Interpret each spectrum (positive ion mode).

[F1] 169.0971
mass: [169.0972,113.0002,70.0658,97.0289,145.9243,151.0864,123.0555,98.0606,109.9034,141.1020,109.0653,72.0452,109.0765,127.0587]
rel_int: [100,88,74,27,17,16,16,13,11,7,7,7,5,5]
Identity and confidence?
C8H13N2O2+; most likely C8H12N2O2 as [M+H]+. No structure assigned. (p = 0.82). Retention 5.1 min.
Candidates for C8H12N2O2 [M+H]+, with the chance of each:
Cyclo(-Ala-Pro), CC1N=C(O)C2CCCN2C1=O 38%
4-oxo-4-[(2S)-pyrrolidin-2-yl]but-2-enamide, NC(=O)C=CC(=O)C1CCCN1 4%
something else 58%
Assigned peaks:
m/z 70.0658 C4H8N+
m/z 72.0452 C3H6NO+
m/z 97.0289 C5H5O2+
m/z 98.0606 C5H8NO+
m/z 109.0653 C7H9O+
m/z 109.0765 C6H9N2+
m/z 123.0555 C6H7N2O+
m/z 141.1020 C7H13N2O+
m/z 151.0864 C8H11N2O+
m/z 169.0972 C8H13N2O2+ (precursor)

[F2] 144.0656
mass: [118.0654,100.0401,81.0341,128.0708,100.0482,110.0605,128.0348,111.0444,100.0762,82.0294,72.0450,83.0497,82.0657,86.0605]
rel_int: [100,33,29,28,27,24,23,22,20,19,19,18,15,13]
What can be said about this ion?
Ion formula C6H10NO3+; adduct and structure open. Retention 5.2 min.

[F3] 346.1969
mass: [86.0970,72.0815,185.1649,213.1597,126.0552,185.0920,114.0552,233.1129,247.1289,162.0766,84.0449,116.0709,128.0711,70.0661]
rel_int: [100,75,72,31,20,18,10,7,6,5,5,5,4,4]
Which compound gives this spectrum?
C15H28N3O6+; most likely C15H27N3O6 as [M+H]+. No structure assigned. Likely class: Polypeptides. (p = 0.94). Retention 5.4 min.
Candidates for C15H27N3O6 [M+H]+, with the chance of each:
Leu-Val-Asp, CC(C)CC(N)C(=O)NC(C(=O)NC(CC(=O)O)C(=O)O)C(C)C 30%
Ile-Val-Asp, CCC(C)C(N)C(=O)NC(C(=O)NC(CC(=O)O)C(=O)O)C(C)C 10%
something else 60%
Assigned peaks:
m/z 72.0815 C4H10N+
m/z 84.0449 C4H6NO+
m/z 86.0970 C5H12N+
m/z 114.0552 C5H8NO2+
m/z 116.0709 C5H10NO2+
m/z 126.0552 C6H8NO2+
m/z 128.0711 C6H10NO2+
m/z 162.0766 C6H12NO4+
m/z 185.0920 C8H13N2O3+
m/z 185.1649 C10H21N2O+
m/z 213.1597 C11H21N2O2+
m/z 233.1129 C9H17N2O5+
m/z 247.1289 C10H19N2O5+

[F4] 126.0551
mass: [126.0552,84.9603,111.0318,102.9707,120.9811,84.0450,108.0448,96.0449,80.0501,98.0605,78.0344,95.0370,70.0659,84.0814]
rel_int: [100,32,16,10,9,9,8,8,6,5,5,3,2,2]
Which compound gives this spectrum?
Ion formula C6H8NO2+; adduct and structure open. (p = 0.93). Retention 5.2 min.
Candidates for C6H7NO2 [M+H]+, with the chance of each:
4-Aminocatechol, Nc1ccc(O)c(O)c1 7%
aminohydroquinone, Nc1cc(O)ccc1O 5%
something else 88%
Assigned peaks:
m/z 70.0659 C4H8N+
m/z 78.0344 C5H4N+
m/z 80.0501 C5H6N+
m/z 84.0450 C4H6NO+
m/z 96.0449 C5H6NO+
m/z 98.0605 C5H8NO+
m/z 108.0448 C6H6NO+
m/z 111.0318 C5H5NO2+•
m/z 126.0552 C6H8NO2+ (precursor)

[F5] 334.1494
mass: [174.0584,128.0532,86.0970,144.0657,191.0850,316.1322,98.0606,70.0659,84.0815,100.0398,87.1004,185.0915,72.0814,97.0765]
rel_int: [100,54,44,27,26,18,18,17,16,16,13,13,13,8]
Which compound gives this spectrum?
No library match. Ranked ion formulas (unconfirmed): C15H28NO3S2+ 0.08. Small ions: 144.0657 C6H10NO3+, 100.0398 C4H6NO2+, 98.0606 C5H8NO+, 97.0765 C5H9N2+, 86.0970 C5H12N+, 84.0815 C5H10N+, 72.0814 C4H10N+, 70.0659 C4H8N+. Commonly read as 86.0970 (leucine or isoleucine immonium), 84.0815 (lysine or pipecolate immonium), 70.0659 (proline immonium), though other structures fit. Retention 5.3 min.

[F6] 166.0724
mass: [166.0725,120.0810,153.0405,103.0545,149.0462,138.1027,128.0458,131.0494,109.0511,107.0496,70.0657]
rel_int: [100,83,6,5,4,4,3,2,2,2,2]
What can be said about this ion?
Best ion formula, uncertain: C6H8N5O+. Retention 5.3 min.

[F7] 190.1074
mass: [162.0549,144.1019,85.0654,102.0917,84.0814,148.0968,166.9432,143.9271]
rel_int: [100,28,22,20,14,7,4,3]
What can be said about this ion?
Ion formula C8H16NO4+; adduct and structure open. Retention 5.3 min.

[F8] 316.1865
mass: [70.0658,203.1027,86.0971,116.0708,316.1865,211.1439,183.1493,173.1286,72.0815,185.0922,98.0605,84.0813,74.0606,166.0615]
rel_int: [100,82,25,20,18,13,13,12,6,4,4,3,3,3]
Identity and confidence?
[M+H]+ of C14H25N3O5; a weak lead is Leu-Pro-Ser, CC(C)CC(N)C(=O)N1CCCC1C(=O)NC(CO)C(=O)O or something close to it. Likely class: Polypeptides. (p = 0.51). Retention 5.6 min.
Candidates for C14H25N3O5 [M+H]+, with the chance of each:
Ile-Pro-Ser, CCC(C)C(N)C(=O)N1CCCC1C(=O)NC(CO)C(=O)O 30%
Leu-Pro-Ser, CC(C)CC(N)C(=O)N1CCCC1C(=O)NC(CO)C(=O)O 3%
something else 67%
Assigned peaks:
m/z 70.0658 C4H8N+
m/z 72.0815 C4H10N+
m/z 86.0971 C5H12N+
m/z 116.0708 C5H10NO2+
m/z 173.1286 C8H17N2O2+
m/z 183.1493 C10H19N2O+
m/z 185.0922 C8H13N2O3+
m/z 203.1027 C8H15N2O4+
m/z 211.1439 C11H19N2O2+
m/z 316.1865 C14H26N3O5+ (precursor)

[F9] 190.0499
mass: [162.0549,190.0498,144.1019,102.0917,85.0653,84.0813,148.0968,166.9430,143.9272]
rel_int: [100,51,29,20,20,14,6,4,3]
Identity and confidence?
C10H8NO3+; most likely C10H7NO3 as [M+H]+. No structure assigned. This scan alone may not settle the call. (p = 0.82). Retention 5.2 min.
Candidates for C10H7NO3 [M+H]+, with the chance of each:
Kynurenic acid, O=C(O)c1cc(=O)c2ccccc2[nH]1 35%
(8-hydroxyquinolin-2-yl) formate, O=COc1ccc2cccc(O)c2n1 15%
8-hydroxy-2-quinolinecarboxylic acid, O=C(O)c1ccc2cccc(O)c2n1 4%
something else 46%
Assigned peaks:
m/z 162.0549 C9H8NO2+
m/z 190.0498 C10H8NO3+ (precursor)

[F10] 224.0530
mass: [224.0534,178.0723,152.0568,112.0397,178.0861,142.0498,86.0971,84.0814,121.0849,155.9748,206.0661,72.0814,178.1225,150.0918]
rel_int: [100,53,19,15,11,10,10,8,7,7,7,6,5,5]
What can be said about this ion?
Ion formula C8H11NNaO5+; adduct and structure open. Another ion of the same compound would help confirm this. Retention 5.3 min.

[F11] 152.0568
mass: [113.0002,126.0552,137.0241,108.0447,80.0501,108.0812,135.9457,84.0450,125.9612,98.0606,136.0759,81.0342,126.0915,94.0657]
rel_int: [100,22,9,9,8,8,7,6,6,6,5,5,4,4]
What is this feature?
Best ion formula, uncertain: C5H6N5O+. This scan alone may not settle the call. Much of the strong signal is not assigned to this ion. Retention 5.1 min.

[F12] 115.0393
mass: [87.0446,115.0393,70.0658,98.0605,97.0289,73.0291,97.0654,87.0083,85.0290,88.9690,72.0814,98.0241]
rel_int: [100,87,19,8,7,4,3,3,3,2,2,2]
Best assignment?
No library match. No formula scored well. Precursor loses CO to 87.0446. Small ions: 97.0289 C5H5O2+, 87.0446 C4H7O2+. Retention 5.4 min.

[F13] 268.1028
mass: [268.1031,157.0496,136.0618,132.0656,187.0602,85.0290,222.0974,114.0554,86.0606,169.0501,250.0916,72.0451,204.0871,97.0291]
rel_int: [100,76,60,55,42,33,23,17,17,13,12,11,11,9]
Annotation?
Best ion formula, uncertain: C9H18NO8+. The call may need more than this one scan. (p = 0.75). Retention 5.1 min.
Assigned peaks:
m/z 85.0290 C4H5O2+
m/z 97.0291 C5H5O2+
m/z 157.0496 C7H9O4+
m/z 169.0501 C8H9O4+
m/z 187.0602 C8H11O5+
m/z 204.0871 C8H14NO5+
m/z 222.0974 C8H16NO6+
m/z 268.1031 C9H18NO8+ (precursor)

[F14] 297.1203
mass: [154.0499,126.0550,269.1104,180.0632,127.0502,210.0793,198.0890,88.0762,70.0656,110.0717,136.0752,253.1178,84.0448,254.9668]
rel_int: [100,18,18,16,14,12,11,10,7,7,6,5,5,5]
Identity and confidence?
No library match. No formula scored well. Small ions: 154.0499 C7H8NO3+, 127.0502 C5H7N2O2+, 126.0550 C6H8NO2+, 110.0717 C5H8N3+, 88.0762 C4H10NO+, 84.0448 C4H6NO+, 70.0656 C4H8N+. Retention 5.2 min.

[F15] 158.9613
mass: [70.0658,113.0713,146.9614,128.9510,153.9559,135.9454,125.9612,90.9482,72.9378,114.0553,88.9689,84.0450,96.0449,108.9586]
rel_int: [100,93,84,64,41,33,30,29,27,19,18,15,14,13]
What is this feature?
Reads as inorganic or metal-containing ion. This scan alone may not settle the call. (p = 0.78). Retention 5.5 min.

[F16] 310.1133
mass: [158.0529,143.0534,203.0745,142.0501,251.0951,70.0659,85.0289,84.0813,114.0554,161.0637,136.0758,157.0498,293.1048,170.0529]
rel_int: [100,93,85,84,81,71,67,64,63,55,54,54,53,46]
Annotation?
Ion formula C11H20NO9+; adduct and structure open. This scan alone may not settle the call. Retention 5.1 min.

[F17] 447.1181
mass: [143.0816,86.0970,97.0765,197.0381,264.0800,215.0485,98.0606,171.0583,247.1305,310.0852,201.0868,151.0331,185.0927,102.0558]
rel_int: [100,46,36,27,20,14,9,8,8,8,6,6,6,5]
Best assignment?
Tentatively Cephamycin C, COC1(NC(=O)CCCC(N)C(=O)O)C(=O)N2C(C(=O)O)=C(COC(N)=O)CSC21 (C16H22N4O9S, [M+H]+). (p = 0.68). Retention 5.4 min.
Candidates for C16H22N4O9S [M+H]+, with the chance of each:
Cephamycin C, COC1(NC(=O)CCCC(N)C(=O)O)C(=O)N2C(C(=O)O)=C(COC(N)=O)CSC21 68%
something else 32%
Assigned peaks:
m/z 86.0970 C5H12N+
m/z 97.0765 C5H9N2+
m/z 98.0606 C5H8NO+
m/z 102.0558 C4H8NO2+
m/z 143.0816 C6H11N2O2+
m/z 151.0331 C7H7N2S+
m/z 171.0583 C7H11N2OS+
m/z 185.0927 C8H13N2O3+
m/z 201.0868 C8H13N2O4+
m/z 215.0485 C8H11N2O3S+
m/z 264.0800 C12H14N3O2S+
m/z 310.0852 C13H16N3O4S+

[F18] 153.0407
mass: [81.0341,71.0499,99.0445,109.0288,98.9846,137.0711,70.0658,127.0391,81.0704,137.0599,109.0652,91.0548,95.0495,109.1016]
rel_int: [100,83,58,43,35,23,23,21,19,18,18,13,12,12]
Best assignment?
Ion formula C5H5N4O2+; adduct and structure open. This scan alone may not settle the call. Much of the strong signal is not assigned to this ion. Retention 5.4 min.

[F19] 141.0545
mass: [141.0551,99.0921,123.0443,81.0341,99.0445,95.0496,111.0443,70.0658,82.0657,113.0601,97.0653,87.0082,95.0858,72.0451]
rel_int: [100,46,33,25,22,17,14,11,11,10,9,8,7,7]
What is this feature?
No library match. No formula scored well. Precursor loses H2O to 123.0443, C2H2O to 99.0445, CH2O2 to 95.0496, C2H4O2 to 81.0341. Small ions: 123.0443 C7H7O2+, 113.0601 C6H9O2+, 111.0443 C6H7O2+, 99.0445 C5H7O2+, 97.0653 C6H9O+, 95.0496 C6H7O+, 87.0082 C3H3O3+, 81.0341 C5H5O+, 72.0451 C3H6NO+. Retention 5.6 min.

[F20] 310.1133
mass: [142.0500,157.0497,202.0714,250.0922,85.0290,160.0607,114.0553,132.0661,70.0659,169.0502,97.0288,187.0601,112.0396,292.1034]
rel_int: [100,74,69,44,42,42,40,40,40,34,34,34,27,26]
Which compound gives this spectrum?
C11H20NO9+; most likely C11H19NO9 as [M+H]+. No structure assigned. (p = 0.90). Retention 5.5 min.
Assigned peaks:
m/z 70.0659 C4H8N+
m/z 85.0290 C4H5O2+
m/z 97.0288 C5H5O2+
m/z 112.0396 C5H6NO2+
m/z 114.0553 C5H8NO2+
m/z 132.0661 C5H10NO3+
m/z 142.0500 C6H8NO3+
m/z 157.0497 C7H9O4+
m/z 160.0607 C6H10NO4+
m/z 169.0502 C8H9O4+
m/z 187.0601 C8H11O5+
m/z 202.0714 C8H12NO5+
m/z 250.0922 C9H16NO7+
m/z 292.1034 C11H18NO8+

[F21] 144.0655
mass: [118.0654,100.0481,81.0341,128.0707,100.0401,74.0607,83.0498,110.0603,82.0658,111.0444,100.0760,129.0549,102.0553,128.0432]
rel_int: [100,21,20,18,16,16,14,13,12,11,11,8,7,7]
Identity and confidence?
Ion formula C6H10NO3+; adduct and structure open. Possibly formed in the source. Retention 5.6 min.

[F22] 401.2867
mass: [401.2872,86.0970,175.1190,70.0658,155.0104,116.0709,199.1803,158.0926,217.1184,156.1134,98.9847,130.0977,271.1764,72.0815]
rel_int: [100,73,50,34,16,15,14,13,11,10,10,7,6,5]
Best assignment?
[M+H]+ of C18H36N6O4; a weak lead is Ile-Arg-Leu, CCC(C)C(N)C(=O)NC(CCCN=C(N)N)C(=O)NC(CC(C)C)C(=O)O or something close to it. Likely class: Polypeptides. (p = 0.52). Retention 5.2 min.
Assigned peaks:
m/z 70.0658 C4H8N+
m/z 72.0815 C4H10N+
m/z 86.0970 C5H12N+
m/z 116.0709 C5H10NO2+
m/z 130.0977 C5H12N3O+
m/z 156.1134 C7H14N3O+
m/z 158.0926 C6H12N3O2+
m/z 175.1190 C6H15N4O2+
m/z 199.1803 C11H23N2O+
m/z 217.1184 C9H17N2O4+
m/z 271.1764 C12H23N4O3+
m/z 401.2872 C18H37N6O4+ (precursor)

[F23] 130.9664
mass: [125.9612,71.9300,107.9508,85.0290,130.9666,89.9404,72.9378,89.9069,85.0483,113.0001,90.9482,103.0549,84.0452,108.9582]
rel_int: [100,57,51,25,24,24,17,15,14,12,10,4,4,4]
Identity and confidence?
Reads as inorganic or metal-containing ion. (p = 0.80). Retention 5.5 min.

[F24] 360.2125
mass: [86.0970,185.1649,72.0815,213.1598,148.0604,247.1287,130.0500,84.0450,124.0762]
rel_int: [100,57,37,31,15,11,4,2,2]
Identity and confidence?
[M+H]+ of C16H29N3O6; a weak lead is Ile-Val-Glu, CCC(C)C(N)C(=O)NC(C(=O)NC(CCC(=O)O)C(=O)O)C(C)C or something close to it. Likely class: Polypeptides. (p = 0.52). Retention 5.5 min.
Candidates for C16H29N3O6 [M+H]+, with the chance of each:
Ile-Val-Glu, CCC(C)C(N)C(=O)NC(C(=O)NC(CCC(=O)O)C(=O)O)C(C)C 31%
Leu-Val-Glu, CC(C)CC(N)C(=O)NC(C(=O)NC(CCC(=O)O)C(=O)O)C(C)C 6%
Val-Ile-Glu, CCC(C)C(NC(=O)C(N)C(C)C)C(=O)NC(CCC(=O)O)C(=O)O 4%
something else 59%
Assigned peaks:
m/z 72.0815 C4H10N+
m/z 86.0970 C5H12N+
m/z 130.0500 C5H8NO3+
m/z 148.0604 C5H10NO4+
m/z 185.1649 C10H21N2O+
m/z 213.1598 C11H21N2O2+
m/z 247.1287 C10H19N2O5+

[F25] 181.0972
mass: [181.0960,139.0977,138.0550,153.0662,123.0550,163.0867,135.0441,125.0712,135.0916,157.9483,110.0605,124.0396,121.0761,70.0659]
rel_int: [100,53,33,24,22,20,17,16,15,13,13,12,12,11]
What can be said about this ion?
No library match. No formula scored well. Precursor loses H2O to 163.0867, C2H4 to 153.0662, CH2O2 to 135.0916, C2H4O2 to 121.0761. Small ions: 153.0662 C7H9N2O2+, 139.0977 C6H11N4+, 138.0550 C7H8NO2+, 135.0916 C8H11N2+, 125.0712 C6H9N2O+, 124.0396 C6H6NO2+, 121.0761 C7H9N2+, 110.0605 C6H8NO+. Retention 5.3 min.

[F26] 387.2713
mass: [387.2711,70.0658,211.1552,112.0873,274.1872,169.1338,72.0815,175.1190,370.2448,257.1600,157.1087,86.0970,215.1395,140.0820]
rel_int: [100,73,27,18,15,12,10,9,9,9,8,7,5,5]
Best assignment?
[M+H]+ of C17H34N6O4; a weak lead is Arg-Val-Ile, CCC(C)C(NC(=O)C(NC(=O)C(N)CCCN=C(N)N)C(C)C)C(=O)O or something close to it. Likely class: Polypeptides. (p = 0.51). Retention 5.4 min.
Candidates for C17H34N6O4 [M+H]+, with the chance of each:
Arg-Val-Ile, CCC(C)C(NC(=O)C(NC(=O)C(N)CCCN=C(N)N)C(C)C)C(=O)O 17%
Arg-Val-Leu, CC(C)CC(NC(=O)C(NC(=O)C(N)CCCN=C(N)N)C(C)C)C(=O)O 5%
something else 78%
Assigned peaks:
m/z 70.0658 C4H8N+
m/z 72.0815 C4H10N+
m/z 86.0970 C5H12N+
m/z 112.0873 C5H10N3+
m/z 140.0820 C6H10N3O+
m/z 157.1087 C6H13N4O+
m/z 169.1338 C9H17N2O+
m/z 175.1190 C6H15N4O2+
m/z 211.1552 C10H19N4O+
m/z 215.1395 C10H19N2O3+
m/z 274.1872 C11H24N5O3+
m/z 370.2448 C17H32N5O4+
m/z 387.2711 C17H35N6O4+ (precursor)

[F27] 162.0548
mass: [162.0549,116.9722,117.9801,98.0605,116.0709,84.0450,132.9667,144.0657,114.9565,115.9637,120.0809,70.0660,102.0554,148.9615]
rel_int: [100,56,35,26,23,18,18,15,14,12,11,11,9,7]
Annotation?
Best ion formula, uncertain: C9H8NO2+. This scan alone may not settle the call. Retention 5.1 min.

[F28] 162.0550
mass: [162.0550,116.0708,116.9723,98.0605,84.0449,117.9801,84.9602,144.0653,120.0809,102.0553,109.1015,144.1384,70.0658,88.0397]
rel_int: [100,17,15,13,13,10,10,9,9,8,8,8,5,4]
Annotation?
C9H8NO2+; most likely C9H7NO2 as [M+H]+. No structure assigned. Retention 5.5 min.

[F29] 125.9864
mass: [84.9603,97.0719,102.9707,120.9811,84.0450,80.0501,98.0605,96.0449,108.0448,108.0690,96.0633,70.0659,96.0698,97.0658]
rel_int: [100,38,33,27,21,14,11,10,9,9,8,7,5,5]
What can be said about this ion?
Reads as inorganic or metal-containing ion. This scan alone may not settle the call. (p = 0.78). Retention 5.5 min.

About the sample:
Sample origin: Streptomyces clavuligerus
Mass spectrometer: Q Exactive
Genotype: nocE overexpression
Extract: methanol
Title: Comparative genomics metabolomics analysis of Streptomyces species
